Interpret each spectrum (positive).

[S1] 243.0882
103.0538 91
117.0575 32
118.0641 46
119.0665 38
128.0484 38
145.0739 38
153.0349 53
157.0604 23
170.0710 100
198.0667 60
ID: Tentatively lumichrome, Cc1cc2nc3[nH]c(=O)[nH]c(=O)c3nc2cc1C (C12H10N4O2, [M+H]+). Class: Pteridines and derivatives. (p = 0.61). Elutes at 2.2 min.
Peak formulas, by exact mass: 103.0538 C8H7+ (C4H4N4O2 lost); 117.0575 C8H7N+•; 118.0641 C8H8N+ (C4H3N3O2 lost); 128.0484 C9H6N+ (C3H5N3O2 lost); 170.0710 C10H8N3+ (C2H3NO2 lost); 198.0667 C11H8N3O+ (CH3NO lost)
Chance of each structure for C12H10N4O2 [M+H]+: lumichrome, Cc1cc2nc3[nH]c(=O)[nH]c(=O)c3nc2cc1C (61%); 8,9-dimethyl-1H-pyrimido[5,4-c]cinnoline-2,4-dione, Cc1cc2nnc3c(=O)[nH]c(=O)[nH]c3c2cc1C (8%); Cc1cc2nc3[nH]c(=O)c(=O)[nH]c3nc2cc1C (5%); 6,9-dimethyl-1H-benzo[g]pteridine-2,4-dione, Cc1ccc(C)c2nc3c(=O)[nH]c(=O)[nH]c3nc12 (5%); not listed (21%)

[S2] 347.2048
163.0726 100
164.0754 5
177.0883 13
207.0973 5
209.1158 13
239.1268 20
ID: Tentatively COCNc1nc(N(COC)COC)nc(N(COC)COC)n1 (C13H26N6O5, [M+H]+). Class: Triazines. (p = 0.69). Elutes at 2.3 min.
Peak formulas, by exact mass: 163.0726 C6H7N6+ (C7H20O5 lost); 177.0883 C7H9N6+ (C6H18O5 lost); 207.0973 C7H15N2O5+ (C6H12N4 lost); 239.1268 C11H17N3O3+•
Chance of each structure for C13H26N6O5 [M+H]+: COCNc1nc(N(COC)COC)nc(N(COC)COC)n1 (69%); not listed (31%)

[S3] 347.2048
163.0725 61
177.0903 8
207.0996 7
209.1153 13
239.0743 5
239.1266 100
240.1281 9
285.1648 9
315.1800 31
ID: Tentatively COCNc1nc(N(COC)COC)nc(N(COC)COC)n1 (C13H26N6O5, [M+H]+). Class: Triazines. (p = 0.68). Elutes at 2.4 min.
Peak formulas, by exact mass: 163.0725 C6H7N6+ (C7H20O5 lost); 239.1266 C11H17N3O3+•; 285.1648 C11H21N6O3+ (C2H6O2 lost)
Chance of each structure for C13H26N6O5 [M+H]+: COCNc1nc(N(COC)COC)nc(N(COC)COC)n1 (68%); not listed (32%)

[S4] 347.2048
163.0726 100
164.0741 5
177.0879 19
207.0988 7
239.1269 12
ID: Tentatively COCNc1nc(N(COC)COC)nc(N(COC)COC)n1 (C13H26N6O5, [M+H]+). Class: Triazines. (p = 0.69). Elutes at 2.4 min.
Peak formulas, by exact mass: 163.0726 C6H7N6+ (C7H20O5 lost); 239.1269 C11H17N3O3+•
Chance of each structure for C13H26N6O5 [M+H]+: COCNc1nc(N(COC)COC)nc(N(COC)COC)n1 (69%); not listed (31%)

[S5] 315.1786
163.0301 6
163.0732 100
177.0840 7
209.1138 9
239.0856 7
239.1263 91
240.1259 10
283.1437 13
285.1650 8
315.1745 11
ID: Not annotated. Elutes at 2.4 min.

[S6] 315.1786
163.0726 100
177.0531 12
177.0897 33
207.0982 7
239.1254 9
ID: No annotation. Elutes at 2.4 min.

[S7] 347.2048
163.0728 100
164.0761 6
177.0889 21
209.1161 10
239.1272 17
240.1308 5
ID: Tentatively COCNc1nc(N(COC)COC)nc(N(COC)COC)n1 (C13H26N6O5, [M+H]+). Class: Triazines. (p = 0.69). Elutes at 2.4 min.
Peak formulas, by exact mass: 163.0728 C6H7N6+ (C7H20O5 lost); 177.0889 C7H9N6+ (C6H18O5 lost); 239.1272 C11H17N3O3+•
Chance of each structure for C13H26N6O5 [M+H]+: COCNc1nc(N(COC)COC)nc(N(COC)COC)n1 (69%); not listed (31%)

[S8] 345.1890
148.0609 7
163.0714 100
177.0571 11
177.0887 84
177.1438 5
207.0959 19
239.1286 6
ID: Unassigned. Elutes at 2.4 min.

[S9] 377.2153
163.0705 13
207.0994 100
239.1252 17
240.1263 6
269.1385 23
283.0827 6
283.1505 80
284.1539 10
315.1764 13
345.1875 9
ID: Likely COCN(CO)c1nc(N(COC)COC)nc(N(COC)COC)n1 (C14H28N6O6, [M+H]+). Class: Organonitrogen compounds. (p = 0.76). Elutes at 2.4 min.
Peak formulas, by exact mass: 163.0705 C5H11N2O4+; 207.0994 C8H11N6O+ (C6H18O5 lost); 239.1252 C11H17N3O3+•; 269.1385 C12H19N3O4+•; 283.1505 C11H19N6O3+ (C3H10O3 lost); 315.1764 C12H23N6O4+ (C2H6O2 lost); 345.1875 C13H25N6O5+ (CH4O lost)
Chance of each structure for C14H28N6O6 [M+H]+: COCN(CO)c1nc(N(COC)COC)nc(N(COC)COC)n1 (76%); COCN(COC)c1nc(N(COC)COC)nc(N(COC)OC)n1 (5%); not listed (19%)

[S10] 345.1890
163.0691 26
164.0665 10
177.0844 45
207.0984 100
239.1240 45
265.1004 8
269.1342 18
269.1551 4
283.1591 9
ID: No annotation. Elutes at 2.4 min.

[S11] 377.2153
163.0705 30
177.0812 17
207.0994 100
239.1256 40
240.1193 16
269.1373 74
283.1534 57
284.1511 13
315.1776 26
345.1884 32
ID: Tentatively COCN(CO)c1nc(N(COC)COC)nc(N(COC)COC)n1 (C14H28N6O6, [M+H]+). (p = 0.52). Elutes at 2.5 min.
Peak formulas, by exact mass: 163.0705 C5H11N2O4+; 207.0994 C8H11N6O+ (C6H18O5 lost); 240.1193 C7H18N3O6+ (C7H11N3 lost); 269.1373 C12H19N3O4+•; 283.1534 C13H21N3O4+•; 315.1776 C12H23N6O4+ (C2H6O2 lost); 345.1884 C13H25N6O5+ (CH4O lost)
Chance of each structure for C14H28N6O6 [M+H]+: COCN(CO)c1nc(N(COC)COC)nc(N(COC)COC)n1 (52%); COCN(COC)c1nc(N(COC)COC)nc(N(COC)OC)n1 (4%); not listed (44%)

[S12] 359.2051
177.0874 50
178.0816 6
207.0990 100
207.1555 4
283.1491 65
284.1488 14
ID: The ion is C14H27N6O5+. Class: Organonitrogen compounds. (p = 0.97). Elutes at 2.7 min.
Peak formulas, by exact mass: 178.0816 C5H12N3O4+ (C9H15N3O lost); 207.0990 C10H13N3O2+•; 207.1555 C6H19N6O2+ (C8H8O3 lost); 283.1491 C11H19N6O3+ (C3H8O2 lost)
Chance of each structure for C14H28N6O6 [M+H-H2O]+: COCN(CO)c1nc(N(COC)COC)nc(N(COC)COC)n1 (30%); not listed (70%)

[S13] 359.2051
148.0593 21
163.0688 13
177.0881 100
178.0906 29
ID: Ion formula probably C14H27N6O5+. Another ion of the same compound would help confirm this. (p = 0.69). Elutes at 2.7 min.
Peak formulas, by exact mass: 148.0593 C5H10NO4+; 177.0881 C7H9N6+ (C7H18O5 lost)

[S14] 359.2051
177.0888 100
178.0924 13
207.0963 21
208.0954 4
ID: No annotation. Elutes at 2.7 min.

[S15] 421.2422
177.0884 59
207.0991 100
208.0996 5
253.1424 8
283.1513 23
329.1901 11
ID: Likely COCOCN(COC)c1nc(N(COC)COC)nc(N(COC)COC)n1 (C16H32N6O7, [M+H]+). Class: Organonitrogen compounds. (p = 0.75). Elutes at 2.9 min.
Peak formulas, by exact mass: 177.0884 C7H9N6+; 207.0991 C8H11N6O+; 283.1513 C10H23N2O7+ (C6H10N4 lost)
Chance of each structure for C16H32N6O7 [M+H]+: COCOCN(COC)c1nc(N(COC)COC)nc(N(COC)COC)n1 (75%); not listed (25%)

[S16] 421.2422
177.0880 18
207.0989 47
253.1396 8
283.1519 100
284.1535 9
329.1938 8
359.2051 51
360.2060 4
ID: Likely COCOCN(COC)c1nc(N(COC)COC)nc(N(COC)COC)n1 (C16H32N6O7, [M+H]+). Class: Organonitrogen compounds. (p = 0.74). Elutes at 2.9 min.
Peak formulas, by exact mass: 177.0880 C7H9N6+; 207.0989 C8H11N6O+; 253.1396 C9H21N2O6+ (C7H12N4O lost); 329.1938 C13H25N6O4+ (C3H8O3 lost); 359.2051 C14H27N6O5+ (C2H6O2 lost)
Chance of each structure for C16H32N6O7 [M+H]+: COCOCN(COC)c1nc(N(COC)COC)nc(N(COC)COC)n1 (74%); not listed (26%)

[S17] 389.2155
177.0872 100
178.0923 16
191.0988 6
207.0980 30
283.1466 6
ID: C15H29N6O6+; most likely C15H28N6O6 as [M+H]+. No structure assigned. (p = 0.86). Elutes at 2.9 min.
Chance of each structure for C15H28N6O6 [M+H]+: COCN(COC)c1nc(N(COC)COC)nc(N2COC(C)OC2)n1 (10%); COCN(COC)c1nc(N(COC)COC)nc(N(COC)C(C)=O)n1 (in silico) (3%); not listed (87%)

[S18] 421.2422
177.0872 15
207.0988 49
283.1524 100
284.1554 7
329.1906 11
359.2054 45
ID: Likely COCOCN(COC)c1nc(N(COC)COC)nc(N(COC)COC)n1 (C16H32N6O7, [M+H]+). Class: Organonitrogen compounds. (p = 0.74). Elutes at 2.9 min.
Peak formulas, by exact mass: 207.0988 C8H11N6O+; 329.1906 C13H25N6O4+ (C3H8O3 lost); 359.2054 C14H27N6O5+ (C2H6O2 lost)
Chance of each structure for C16H32N6O7 [M+H]+: COCOCN(COC)c1nc(N(COC)COC)nc(N(COC)COC)n1 (74%); not listed (26%)

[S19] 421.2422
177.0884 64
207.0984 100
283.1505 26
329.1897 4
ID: Likely COCOCN(COC)c1nc(N(COC)COC)nc(N(COC)COC)n1 (C16H32N6O7, [M+H]+). Class: Organonitrogen compounds. (p = 0.76). Elutes at 2.9 min.
Peak formulas, by exact mass: 177.0884 C7H9N6+; 283.1505 C10H23N2O7+ (C6H10N4 lost)
Chance of each structure for C16H32N6O7 [M+H]+: COCOCN(COC)c1nc(N(COC)COC)nc(N(COC)COC)n1 (76%); not listed (24%)

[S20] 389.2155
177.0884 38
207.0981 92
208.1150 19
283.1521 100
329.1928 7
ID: C15H29N6O6+; most likely C15H28N6O6 as [M+H]+. No structure assigned. (p = 0.75). Elutes at 2.9 min.
Peak formulas, by exact mass: 177.0884 C7H9N6+; 329.1928 C13H25N6O4+ (C2H4O2 lost)
Chance of each structure for C15H28N6O6 [M+H]+: COCN(COC)c1nc(N(COC)COC)nc(N2COC(C)OC2)n1 (9%); COCN(CC=O)c1nc(N(COC)COC)nc(N(COC)COC)n1 (6%); not listed (85%)

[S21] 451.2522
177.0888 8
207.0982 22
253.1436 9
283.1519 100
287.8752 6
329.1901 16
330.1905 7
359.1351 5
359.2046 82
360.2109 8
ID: Ion formula probably C17H35N6O8+. (p = 0.57). Elutes at 3.0 min.
Peak formulas, by exact mass: 177.0888 C7H9N6+; 359.2046 C14H27N6O5+ (C3H8O3 lost)
Chance of each structure for C17H34N6O8 [M+H]+: COCOCN(COC)c1nc(N(COC)COC)nc(N(COC)COCOC)n1 (16%); not listed (84%)

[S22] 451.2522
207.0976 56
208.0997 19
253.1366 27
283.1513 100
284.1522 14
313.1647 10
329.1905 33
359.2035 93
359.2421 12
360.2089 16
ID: Ion formula probably C17H35N6O8+. (p = 0.57). Elutes at 3.0 min.
Peak formulas, by exact mass: 359.2035 C14H27N6O5+ (C3H8O3 lost); 359.2421 C15H31N6O4+ (C2H4O4 lost)
Chance of each structure for C17H34N6O8 [M+H]+: COCOCN(COC)c1nc(N(COC)COC)nc(N(COC)COCOC)n1 (16%); not listed (84%)

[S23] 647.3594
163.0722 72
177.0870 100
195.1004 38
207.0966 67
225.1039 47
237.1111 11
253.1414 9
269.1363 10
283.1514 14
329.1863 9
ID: Ion formula probably C24H47N12O9+. (p = 0.54). Elutes at 3.1 min.
Peak formulas, by exact mass: 195.1004 C11H15O3+; 207.0966 C7H15N2O5+; 237.1111 C13H17O4+
Chance of each structure for C24H46N12O9 [M+H]+: COCN(COC)c1nc(NCOCNc2nc(N(COC)COC)nc(N(COC)COC)n2)nc(N(COC)COC)n1 (33%); not listed (67%)

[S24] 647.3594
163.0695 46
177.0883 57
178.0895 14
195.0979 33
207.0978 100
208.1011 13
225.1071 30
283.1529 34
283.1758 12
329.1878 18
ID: Ion formula probably C24H47N12O9+. (p = 0.54). Elutes at 3.1 min.
Peak formulas, by exact mass: 177.0883 C7H9N6+; 225.1071 C7H17N2O6+
Chance of each structure for C24H46N12O9 [M+H]+: COCN(COC)c1nc(NCOCNc2nc(N(COC)COC)nc(N(COC)COC)n2)nc(N(COC)COC)n1 (33%); not listed (67%)

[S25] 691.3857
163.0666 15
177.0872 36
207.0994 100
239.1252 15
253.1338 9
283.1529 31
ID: Ion formula probably C42H51N4O5+. This scan alone may not settle the call. (p = 0.88). Elutes at 3.4 min.
Peak formulas, by exact mass: 177.0872 C6H13N2O4+; 207.0994 C10H13N3O2+•; 239.1252 C11H17N3O3+•; 253.1338 C16H17N2O+
Chance of each structure for C42H50N4O5 [M+H]+: CCC12CC3CC4(CN5CCC67C(=C(C(=O)OC)CC8(CCOC48)C56)Nc4ccccc47)CN4c5ccccc5C5(CCN(CC(O)C1O)C25)C34 (4%); CCc1c(CC)c2cc3nc(cc4[nH]c(cc5nc(cc1[nH]2)C(=O)C5(CC)CC)c(CC)c4CC)C1=CCC(C(=O)OC)=C(C(=O)OC)C13CC (3%); CCc1c(CC)c2cc3nc(cc4[nH]c(cc5nc(cc1[nH]2)C(=O)C5(CC)CC)c(CC)c4CC)C1(CC)C3=CCC(C(=O)OC)=C1C(=O)OC (3%); not listed (90%)

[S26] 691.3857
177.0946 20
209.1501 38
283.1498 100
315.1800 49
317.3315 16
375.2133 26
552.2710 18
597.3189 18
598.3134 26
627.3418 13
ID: Ion formula probably C42H51N4O5+. This scan alone may not settle the call. (p = 0.73). Elutes at 3.4 min.
Peak formulas, by exact mass: 209.1501 C8H21N2O4+; 315.1800 C17H23N4O2+; 375.2133 C22H31O5+; 552.2710 C35H38NO5+ (C7H13N3 lost); 597.3189 C39H41N4O2+ (C3H10O3 lost); 627.3418 C41H45N3O3+•
Chance of each structure for C42H50N4O5 [M+H]+: CCC12CC3CC4(CN5CCC67C(=C(C(=O)OC)CC8(CCOC48)C56)Nc4ccccc47)CN4c5ccccc5C5(CCN(CC(O)C1O)C25)C34 (18%); not listed (82%)

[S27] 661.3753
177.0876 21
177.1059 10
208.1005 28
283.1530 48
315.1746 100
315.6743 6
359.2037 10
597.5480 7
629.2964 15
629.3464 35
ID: Ion formula probably C40H53O8+. This scan alone may not settle the call. (p = 0.76). Elutes at 3.6 min.
Peak formulas, by exact mass: 283.1530 C15H23O5+; 315.1746 C23H23O+; 359.2037 C18H31O7+; 629.3464 C39H49O7+ (CH4O lost)

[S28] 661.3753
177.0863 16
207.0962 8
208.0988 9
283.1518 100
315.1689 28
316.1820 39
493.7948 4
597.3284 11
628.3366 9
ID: Ion formula probably C40H53O8+. This scan alone may not settle the call. (p = 0.76). Elutes at 3.6 min.
Peak formulas, by exact mass: 283.1518 C15H23O5+; 316.1820 C23H24O+•

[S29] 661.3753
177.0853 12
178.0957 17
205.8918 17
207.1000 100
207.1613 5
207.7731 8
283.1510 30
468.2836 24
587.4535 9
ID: Ion formula probably C40H53O8+. This scan alone may not settle the call. (p = 0.76). Elutes at 3.6 min.
Peak formulas, by exact mass: 207.1000 C12H15O3+; 468.2836 C29H40O5+•

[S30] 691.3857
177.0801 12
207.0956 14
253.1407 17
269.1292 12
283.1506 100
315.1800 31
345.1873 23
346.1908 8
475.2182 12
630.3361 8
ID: Ion formula probably C42H51N4O5+. This scan alone may not settle the call. (p = 0.61). Elutes at 3.6 min.
Peak formulas, by exact mass: 207.0956 C7H15N2O5+; 253.1407 C12H19N3O3+•; 269.1292 C16H17N2O2+; 283.1506 C13H21N3O4+•; 315.1800 C17H23N4O2+; 630.3361 C40H44N3O4+ (C2H7NO lost)
Chance of each structure for C42H50N4O5 [M+H]+: CCC12CC3CC4(CN5CCC67C(=C(C(=O)OC)CC8(CCOC48)C56)Nc4ccccc47)CN4c5ccccc5C5(CCN(CC(O)C1O)C25)C34 (16%); not listed (84%)

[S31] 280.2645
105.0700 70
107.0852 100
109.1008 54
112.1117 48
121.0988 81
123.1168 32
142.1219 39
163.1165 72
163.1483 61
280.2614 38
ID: Ion formula probably C18H34NO+. (p = 0.84). Elutes at 4.9 min.
Peak formulas, by exact mass: 105.0700 C8H9+ (C10H25NO lost); 107.0852 C8H11+ (C10H23NO lost); 109.1008 C8H13+ (C10H21NO lost); 112.1117 C7H14N+ (C11H20O lost); 123.1168 C9H15+ (C9H19NO lost); 142.1219 C8H16NO+ (C10H18 lost); 163.1483 C12H19+ (C6H15NO lost); 280.2614 precursor
Chance of each structure for C18H33NO [M+H]+: 3,5-dimethyl-N-[2-(2-methylpropoxy)ethyl]adamantan-1-amine, CC(C)COCCNC12CC3CC(C)(CC(C)(C3)C1)C2 (8%); N-(2-butoxyethyl)-3,5-dimethyladamantan-1-amine, CCCCOCCNC12CC3CC(C)(CC(C)(C3)C1)C2 (5%); N-(3-methoxy-3-methylbutyl)-3,5-dimethyladamantan-1-amine, COC(C)(C)CCNC12CC3CC(C)(CC(C)(C3)C1)C2 (5%); 1-[(3,5-dimethyl-1-adamantyl)amino]-2,3-dimethylbutan-2-ol, CC(C)C(C)(O)CNC12CC3CC(C)(CC(C)(C3)C1)C2 (5%); not listed (77%)

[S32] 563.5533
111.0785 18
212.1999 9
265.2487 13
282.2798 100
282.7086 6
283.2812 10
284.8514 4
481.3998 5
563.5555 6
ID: The ion is C36H71N2O2+. This scan alone may not settle the call. (p = 0.95). Elutes at 5.2 min.
Peak formulas, by exact mass: 212.1999 C13H26NO+; 282.2798 C18H36NO+; 563.5555 precursor

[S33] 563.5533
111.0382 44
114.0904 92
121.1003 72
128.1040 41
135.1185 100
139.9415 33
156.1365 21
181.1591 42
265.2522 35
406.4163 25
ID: The ion is C36H71N2O2+. This scan alone may not settle the call. Elutes at 5.2 min.

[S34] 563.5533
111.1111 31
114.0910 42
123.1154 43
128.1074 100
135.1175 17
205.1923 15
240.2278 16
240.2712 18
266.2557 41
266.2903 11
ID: The ion is C36H71N2O2+. This scan alone may not settle the call. (p = 0.95). Elutes at 5.2 min.
Peak formulas, by exact mass: 114.0910 C6H12NO+; 123.1154 C9H15+; 128.1074 C7H14NO+; 135.1175 C10H15+

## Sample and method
Organism or sample type: Salinispora fenicalii
Instrument: 6520 Quadrupole Time-of-Flight LC/MS
Study design: Twenty-one Salinispora strains were grown in A1 medium in triplicate and extracted with ethyl acetate after 7 and 12 days of culture. The study profiles chemical diversity (chemotyping) across species and strains, with medium blanks as controls.
Extract: ethyl acetate
Time: day 7
Medium: A1 medium
Strain: CNR_942
Setting: isolation site: Palau
Project: Salinispora chemotyping project
Keywords: salinispora
